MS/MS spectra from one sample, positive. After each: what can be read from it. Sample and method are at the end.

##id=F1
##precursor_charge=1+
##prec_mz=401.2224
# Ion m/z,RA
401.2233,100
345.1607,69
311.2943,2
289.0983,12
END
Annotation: Formula candidates: C14H33N4O9+ (score 0.12, explains 70%). Mass differences fit C4H8 to 345.1607. RT = 30.0 min

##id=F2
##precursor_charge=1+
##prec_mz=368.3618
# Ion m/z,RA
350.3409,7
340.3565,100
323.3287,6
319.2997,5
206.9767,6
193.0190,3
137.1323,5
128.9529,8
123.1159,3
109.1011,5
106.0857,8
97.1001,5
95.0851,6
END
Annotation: Low-mass fragments fit 109.1011 C8H13+, 106.0857 C4H12NO2+, 95.0851 C7H11+. RT = 30.1 min

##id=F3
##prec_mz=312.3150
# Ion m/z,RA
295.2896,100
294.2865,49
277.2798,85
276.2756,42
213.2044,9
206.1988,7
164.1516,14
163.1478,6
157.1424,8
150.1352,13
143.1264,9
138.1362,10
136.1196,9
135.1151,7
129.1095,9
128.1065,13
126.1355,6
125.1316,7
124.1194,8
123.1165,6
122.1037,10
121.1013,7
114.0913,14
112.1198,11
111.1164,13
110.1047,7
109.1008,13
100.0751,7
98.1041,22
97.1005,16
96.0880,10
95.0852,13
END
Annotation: Mass differences fit NH3 to 295.2896, H2O + NH3 to 277.2798. Low-mass fragments fit 111.1164 C8H15+, 109.1008 C8H13+, 97.1005 C7H13+, 95.0852 C7H11+. RT = 30.2 min

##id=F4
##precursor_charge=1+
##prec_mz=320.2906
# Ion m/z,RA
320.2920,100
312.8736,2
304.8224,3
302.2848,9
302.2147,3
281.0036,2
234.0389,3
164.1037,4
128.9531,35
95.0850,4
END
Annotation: Tentative composition C19H39NNaO+. This ion alone may not settle the call. RT = 30.7 min

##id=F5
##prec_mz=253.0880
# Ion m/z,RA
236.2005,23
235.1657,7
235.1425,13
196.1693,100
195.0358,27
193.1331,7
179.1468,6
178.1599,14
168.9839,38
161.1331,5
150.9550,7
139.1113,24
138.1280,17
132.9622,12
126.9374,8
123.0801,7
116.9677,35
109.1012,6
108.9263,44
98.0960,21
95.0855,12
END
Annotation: Low-mass fragments fit 139.1113 C9H15O+, 123.0801 C8H11O+, 109.1012 C8H13+, 95.0855 C7H11+. RT = 31.0 min

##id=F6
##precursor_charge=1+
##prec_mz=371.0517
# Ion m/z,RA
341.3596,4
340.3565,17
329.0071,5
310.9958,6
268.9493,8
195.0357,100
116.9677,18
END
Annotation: Likely metal adduct ion. A better scan would help confirm this. Confidence 0.76. RT = 31.0 min

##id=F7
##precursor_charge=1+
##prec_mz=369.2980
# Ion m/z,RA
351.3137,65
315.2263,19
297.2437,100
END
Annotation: Tentative composition C22H41O4+. A better scan would help confirm this. RT = 31.5 min

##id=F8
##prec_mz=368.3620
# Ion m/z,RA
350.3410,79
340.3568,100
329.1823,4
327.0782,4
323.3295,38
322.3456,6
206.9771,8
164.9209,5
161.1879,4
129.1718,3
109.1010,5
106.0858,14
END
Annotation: Low-mass fragments fit 109.1010 C8H13+, 106.0858 C4H12NO2+. RT = 31.5 min

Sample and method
Source: Homo sapiens
Acquired on: LTQ Orbitrap Velos
Run details: material: Calu-3 2B4 cells; method: lipidomics, positive mode; treatment: MERS-CoV expressing RFP infection; time: 7 hours
Study: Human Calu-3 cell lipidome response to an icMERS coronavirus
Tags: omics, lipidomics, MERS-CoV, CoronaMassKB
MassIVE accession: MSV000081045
